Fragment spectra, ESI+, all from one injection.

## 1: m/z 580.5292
{"peakList": {"79.0544": [5, "C6H7+"], "81.0700": [19, "C6H9+"], "83.0856": [15, "C6H11+"], "85.1013": [6, "C6H13+"], "93.0698": [6, "C7H9+"], "95.0855": [21, "C7H11+"], "97.1011": [15, "C7H13+"], "102.0922": 4, "107.0854": [8, "C8H11+"], "109.1012": [11, "C8H13+"], "111.0805": [8, "C7H11O+"], "111.1170": [5, "C8H15+"], "119.0868": 4, "121.1012": 18, "123.1169": 14, "135.1168": 16, "137.1342": 4, "149.1344": 6, "219.2111": [8, "C16H27+"], "237.2212": [7, "C16H29O+"], "250.2566": 4, "262.2527": [6, "C18H32N+"], "264.2682": [6, "C18H34N+"], "285.2415": [10, "C17H33O3+"], "296.2996": 4, "297.3023": 4, "309.2441": [5, "C19H33O3+"], "309.2777": [100, "C20H37O2+"], "310.2859": 21, "310.3139": 8, "311.2617": [15, "C22H33N+•"], "311.2971": 9, "337.2787": 6, "368.3521": [12, "C23H46NO2+"], "447.3473": 6, "547.4720": 12}}
-> Ion formula probably C36H70NO4+. RT 9.9 min.
Possible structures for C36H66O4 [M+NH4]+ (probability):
  CCCCCCCC=CCCCCCCC(=O)OC(C)C(C)OC(=O)CCCCCCC=CCCCCCCC: 15%
  [(Z)-octadec-9-enoyl] (Z)-octadec-9-eneperoxoate, CCCCCCCCC=CCCCCCCCC(=O)OOC(=O)CCCCCCCC=CCCCCCCCC: 12%
  3-[(E)-hexadec-9-enoyl]oxybutan-2-yl (E)-hexadec-9-enoate, CCCCCCC=CCCCCCCCC(=O)OC(C)C(C)OC(=O)CCCCCCCC=CCCCCCC: 8%
  other: 65%

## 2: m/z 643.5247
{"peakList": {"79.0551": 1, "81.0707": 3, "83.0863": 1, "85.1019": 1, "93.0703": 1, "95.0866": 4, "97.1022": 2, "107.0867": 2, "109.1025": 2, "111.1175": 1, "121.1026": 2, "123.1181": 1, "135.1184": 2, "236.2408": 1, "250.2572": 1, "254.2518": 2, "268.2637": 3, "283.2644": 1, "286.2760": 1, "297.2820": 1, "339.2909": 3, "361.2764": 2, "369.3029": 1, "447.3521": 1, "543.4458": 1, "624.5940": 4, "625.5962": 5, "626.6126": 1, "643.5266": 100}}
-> The ion is C39H72NaO5+. A better scan would help confirm this. RT 9.8 min.

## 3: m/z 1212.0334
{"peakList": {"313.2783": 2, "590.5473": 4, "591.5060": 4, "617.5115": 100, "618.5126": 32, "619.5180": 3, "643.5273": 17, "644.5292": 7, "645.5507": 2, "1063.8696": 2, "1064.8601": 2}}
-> Ion formula probably C74H140NaO10+. Much of the strong signal is not assigned to this ion. RT 9.8 min.

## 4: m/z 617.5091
{"peakList": {"79.0548": [1, "C6H7+"], "81.0701": [6, "C6H9+"], "83.0863": [4, "C6H11+"], "85.1018": [2, "C6H13+"], "91.0552": [1, "C7H7+"], "93.0707": [3, "C7H9+"], "95.0855": [7, "C7H11+"], "97.1018": [2, "C7H13+"], "99.0813": [1, "C6H11O+"], "105.0706": [2, "C8H9+"], "107.0865": [3, "C8H11+"], "109.1023": 4, "111.0811": [1, "C7H11O+"], "119.0865": [2, "C9H11+"], "121.1028": 3, "123.1175": 2, "129.0706": [1, "C10H9+"], "131.0869": 1, "133.1022": [2, "C10H13+"], "135.1174": 2, "136.0443": 1, "145.1024": 1, "147.1186": 1, "149.1346": 1, "171.1063": 1, "171.1197": 4, "250.2548": 1, "262.2564": 3, "283.2626": [5, "C18H35O2+"], "284.2689": 1, "310.3119": 1, "313.2755": [1, "C19H37O3+"], "339.2946": 1, "363.2852": [3, "C21H40NaO3+"], "447.3540": 1, "617.5104": [100, "precursor"]}}
-> Ion formula probably C37H70NaO5+. RT 9.8 min.

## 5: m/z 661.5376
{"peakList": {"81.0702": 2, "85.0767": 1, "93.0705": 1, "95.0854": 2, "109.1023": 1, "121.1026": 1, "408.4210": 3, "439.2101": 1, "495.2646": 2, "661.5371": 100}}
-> Ion formula probably C39H74NaO6+. Another ion of the same compound would help confirm this. RT 9.9 min.

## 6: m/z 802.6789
{"peakList": {"79.0542": 1, "81.0700": [6, "C6H9+"], "83.0856": [4, "C6H11+"], "85.1013": 2, "89.0599": 2, "93.0698": 3, "95.0855": [7, "C7H11+"], "97.0646": 1, "97.1012": 3, "99.0440": 2, "107.0854": 2, "109.1011": 4, "111.0804": 2, "121.1011": 4, "123.1167": 2, "135.1167": 3, "149.1322": 1, "184.0731": 3, "255.2304": 1, "281.2466": [8, "C18H33O2+"], "283.2626": [100, "C18H35O2+"], "284.2659": 20, "285.2697": 1, "295.2627": 2, "297.2769": 2, "309.2780": [80, "C20H37O2+"], "310.2813": 19, "311.2930": [8, "C20H39O2+"], "312.2954": 2, "323.2941": 1, "337.3087": 1, "447.3494": 1}}
-> Ion formula probably C46H92NO9+. RT 9.9 min.
Possible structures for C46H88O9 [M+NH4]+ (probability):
  CCCCCCCCC=CCCCCCCCC(=O)OCCOCCOCCOCCOCCOCCOC(=O)CCCCCCCCCCCCCCC (in silico): 19%
  other: 81%

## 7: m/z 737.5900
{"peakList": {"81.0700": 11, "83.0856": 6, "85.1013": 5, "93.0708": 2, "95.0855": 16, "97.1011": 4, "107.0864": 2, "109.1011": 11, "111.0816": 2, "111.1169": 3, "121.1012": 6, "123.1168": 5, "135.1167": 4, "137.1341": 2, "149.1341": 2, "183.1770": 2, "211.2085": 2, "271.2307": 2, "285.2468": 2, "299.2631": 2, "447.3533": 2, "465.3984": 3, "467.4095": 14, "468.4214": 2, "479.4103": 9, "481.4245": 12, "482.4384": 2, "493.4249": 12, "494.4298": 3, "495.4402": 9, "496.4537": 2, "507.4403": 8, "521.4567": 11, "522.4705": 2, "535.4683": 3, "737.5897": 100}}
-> Fragments with one fitting formula: 111.1169 C8H15+, 109.1011 C8H13+, 107.0864 C8H11+, 97.1011 C7H13+, 95.0855 C7H11+, 85.1013 C6H13+, 83.0856 C6H11+, 81.0700 C6H9+. Tentative formulas, best first: C42H82NaO8+, score 0.20. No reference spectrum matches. RT 9.7 min.

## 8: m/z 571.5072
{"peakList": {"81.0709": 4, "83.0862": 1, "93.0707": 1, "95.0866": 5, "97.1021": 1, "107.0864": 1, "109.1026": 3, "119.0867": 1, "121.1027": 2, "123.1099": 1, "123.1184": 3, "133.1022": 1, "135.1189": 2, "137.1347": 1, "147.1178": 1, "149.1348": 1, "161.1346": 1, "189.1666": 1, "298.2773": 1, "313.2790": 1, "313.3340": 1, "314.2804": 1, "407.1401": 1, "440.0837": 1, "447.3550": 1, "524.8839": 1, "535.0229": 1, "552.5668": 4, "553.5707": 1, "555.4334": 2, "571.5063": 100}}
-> Ion formula probably C36H68NaO3+. Another ion of the same compound would help confirm this. RT 9.8 min.

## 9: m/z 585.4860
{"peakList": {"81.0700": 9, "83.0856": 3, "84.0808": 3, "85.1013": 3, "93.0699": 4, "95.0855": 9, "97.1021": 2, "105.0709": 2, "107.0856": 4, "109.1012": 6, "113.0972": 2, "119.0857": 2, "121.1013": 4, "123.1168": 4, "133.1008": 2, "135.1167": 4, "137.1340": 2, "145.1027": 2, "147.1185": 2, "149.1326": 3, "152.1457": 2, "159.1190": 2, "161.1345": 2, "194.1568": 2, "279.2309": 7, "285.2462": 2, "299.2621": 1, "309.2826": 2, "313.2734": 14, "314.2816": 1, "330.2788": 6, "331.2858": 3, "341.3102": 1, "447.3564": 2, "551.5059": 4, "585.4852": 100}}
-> Fragments with one fitting formula: 149.1326 C11H17+, 133.1008 C10H13+, 119.0857 C9H11+, 109.1012 C8H13+, 107.0856 C8H11+, 97.1021 C7H13+, 95.0855 C7H11+, 93.0699 C7H9+, 85.1013 C6H13+, 84.0808 C5H10N+, 83.0856 C6H11+, 81.0700 C6H9+. Commonly read as 84.0808 (lysine or pipecolate immonium), though other structures fit. Formula: undetermined. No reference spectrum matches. RT 9.8 min.

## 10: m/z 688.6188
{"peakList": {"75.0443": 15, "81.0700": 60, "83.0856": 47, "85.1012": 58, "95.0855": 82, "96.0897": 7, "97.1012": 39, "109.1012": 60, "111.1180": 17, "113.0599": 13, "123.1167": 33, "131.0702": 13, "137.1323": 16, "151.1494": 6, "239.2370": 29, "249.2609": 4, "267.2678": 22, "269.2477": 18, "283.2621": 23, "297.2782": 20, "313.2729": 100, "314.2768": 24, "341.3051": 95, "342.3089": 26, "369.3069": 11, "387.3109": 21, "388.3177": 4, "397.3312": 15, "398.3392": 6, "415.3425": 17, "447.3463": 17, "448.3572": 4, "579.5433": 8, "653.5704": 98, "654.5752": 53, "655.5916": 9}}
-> Fragments with one fitting formula: 137.1323 C10H17+, 113.0599 C6H9O2+, 109.1012 C8H13+, 97.1012 C7H13+, 95.0855 C7H11+, 85.1012 C6H13+, 83.0856 C6H11+, 81.0700 C6H9+, 75.0443 C3H7O2+. Formula: undetermined. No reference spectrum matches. RT 9.7 min.

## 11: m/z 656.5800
{"peakList": {"79.0551": [4, "C6H7+"], "81.0700": [16, "C6H9+"], "83.0857": [8, "C6H11+"], "85.1020": [4, "C6H13+"], "89.0605": 4, "93.0707": [4, "C7H9+"], "95.0855": [16, "C7H11+"], "97.0658": 3, "97.1013": [9, "C7H13+"], "99.0440": [9, "C5H7O2+"], "107.0855": [5, "C8H11+"], "109.1012": [8, "C8H13+"], "111.0808": [5, "C7H11O+"], "121.1011": 15, "123.1170": 6, "135.1168": 8, "137.1337": 3, "149.1345": 4, "219.2132": 4, "267.2313": [11, "C17H31O2+"], "269.2472": [28, "C17H33O2+"], "270.2500": 5, "272.2619": 4, "281.2468": [41, "C18H33O2+"], "282.2504": 9, "283.2333": 5, "283.2626": [100, "C18H35O2+"], "284.2657": 22, "295.2623": [43, "C19H35O2+"], "296.2660": 9, "297.2460": 5, "297.2780": [87, "C19H37O2+"], "298.2810": 17, "309.2780": [15, "C20H37O2+"], "310.2871": 4, "311.2937": [18, "C20H39O2+"]}}
-> Ion formula probably C39H78NO6+. RT 9.8 min.

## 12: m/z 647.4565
{"peakList": {"81.0709": [1, "C6H9+"], "85.0765": 1, "91.0542": [2, "C7H7+"], "95.0855": [2, "C7H11+"], "105.0709": 1, "109.1022": 1, "119.0866": 1, "133.1013": [2, "C10H13+"], "147.1168": [22, "C11H15+"], "148.1221": 2, "161.1328": [2, "C12H17+"], "189.1637": [4, "C14H21+"], "235.0518": [10, "C12H12O3P+"], "236.0588": 1, "264.2721": 1, "280.2668": 1, "291.0828": 1, "291.1137": [18, "C16H20O3P+"], "292.1174": 3, "297.2834": 1, "329.1675": 2, "347.1372": 1, "347.1771": [17, "C20H28O3P+"], "348.1804": 4, "367.1461": [2, "C22H24O3P+"], "385.2294": 4, "386.2390": 1, "403.2384": [2, "C24H36O3P+"], "423.2164": 1, "441.2916": 14, "442.2942": 5, "447.3469": 2, "535.3379": 1, "591.3970": [3, "C38H56O3P+ loss of C4H8"], "592.3976": 2, "647.4562": [100, "precursor"]}}
-> Tentatively Irgafos 168, CC(C)(C)c1ccc(OP(Oc2ccc(C(C)(C)C)cc2C(C)(C)C)Oc2ccc(C(C)(C)C)cc2C(C)(C)C)c(C(C)(C)C)c1 (C42H63O3P, [M+H]+). Likely class: Benzene and substituted derivatives. RT 9.8 min.
Possible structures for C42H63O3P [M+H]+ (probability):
  Irgafos 168, CC(C)(C)c1ccc(OP(Oc2ccc(C(C)(C)C)cc2C(C)(C)C)Oc2ccc(C(C)(C)C)cc2C(C)(C)C)c(C(C)(C)C)c1: 60%
  tris(3,5-ditert-butylphenyl) phosphite, CC(C)(C)c1cc(OP(Oc2cc(C(C)(C)C)cc(C(C)(C)C)c2)Oc2cc(C(C)(C)C)cc(C(C)(C)C)c2)cc(C(C)(C)C)c1: 4%
  other: 36%

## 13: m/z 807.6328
{"peakList": {"81.0705": [1, "C6H9+"], "89.0604": 1, "95.0863": [1, "C7H11+"], "109.1019": [1, "C8H13+"], "121.1018": 1, "255.2363": 1, "525.3839": 1, "551.4028": 1, "807.6334": [100, "precursor"]}}
-> Ion formula probably C46H88NaO9+. Another ion of the same compound would help confirm this. RT 9.8 min.

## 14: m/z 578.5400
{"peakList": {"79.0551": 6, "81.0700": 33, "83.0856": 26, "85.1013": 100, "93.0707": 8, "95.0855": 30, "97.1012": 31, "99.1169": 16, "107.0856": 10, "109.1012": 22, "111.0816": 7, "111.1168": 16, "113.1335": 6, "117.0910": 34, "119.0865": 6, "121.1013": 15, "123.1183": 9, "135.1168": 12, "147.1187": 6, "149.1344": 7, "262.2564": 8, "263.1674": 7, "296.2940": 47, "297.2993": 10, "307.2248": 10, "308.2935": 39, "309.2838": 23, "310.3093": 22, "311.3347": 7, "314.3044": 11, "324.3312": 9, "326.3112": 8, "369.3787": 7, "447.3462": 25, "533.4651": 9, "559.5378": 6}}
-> Fragments with one fitting formula: 119.0865 C9H11+, 111.1168 C8H15+, 109.1012 C8H13+, 107.0856 C8H11+, 99.1169 C7H15+, 97.1012 C7H13+, 95.0855 C7H11+, 93.0707 C7H9+, 85.1013 C6H13+, 83.0856 C6H11+, 81.0700 C6H9+, 79.0551 C6H7+. Formula: undetermined. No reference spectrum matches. RT 9.9 min.

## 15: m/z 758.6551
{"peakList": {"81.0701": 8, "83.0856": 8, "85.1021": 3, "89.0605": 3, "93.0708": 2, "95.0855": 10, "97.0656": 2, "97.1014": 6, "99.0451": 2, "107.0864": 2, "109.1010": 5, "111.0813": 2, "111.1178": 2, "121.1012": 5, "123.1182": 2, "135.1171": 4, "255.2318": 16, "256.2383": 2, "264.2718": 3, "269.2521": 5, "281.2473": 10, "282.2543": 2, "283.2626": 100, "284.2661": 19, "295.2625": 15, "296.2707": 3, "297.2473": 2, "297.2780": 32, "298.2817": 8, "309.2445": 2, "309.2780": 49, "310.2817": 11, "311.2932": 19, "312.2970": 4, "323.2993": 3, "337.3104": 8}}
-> Fragments with one fitting formula: 109.1010 C8H13+, 97.1014 C7H13+, 95.0855 C7H11+, 83.0856 C6H11+, 81.0701 C6H9+. Formula: undetermined. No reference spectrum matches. RT 9.9 min.

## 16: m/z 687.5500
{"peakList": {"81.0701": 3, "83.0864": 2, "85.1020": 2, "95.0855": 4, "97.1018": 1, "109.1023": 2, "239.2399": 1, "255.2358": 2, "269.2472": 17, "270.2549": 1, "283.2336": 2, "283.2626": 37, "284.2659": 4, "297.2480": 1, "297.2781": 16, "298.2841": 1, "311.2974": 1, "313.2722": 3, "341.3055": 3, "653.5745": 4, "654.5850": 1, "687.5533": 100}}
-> Fragments with one fitting formula: 95.0855 C7H11+, 83.0864 C6H11+, 81.0701 C6H9+. Formula: undetermined. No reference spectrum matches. RT 9.8 min.

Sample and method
Organisms in the study include: Homo sapiens, Propionibacterium acnes
Mass spectrometer: Q Exactive
Preparation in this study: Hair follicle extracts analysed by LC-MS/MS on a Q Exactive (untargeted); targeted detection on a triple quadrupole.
Project: hair follicles propimycin detection
MassIVE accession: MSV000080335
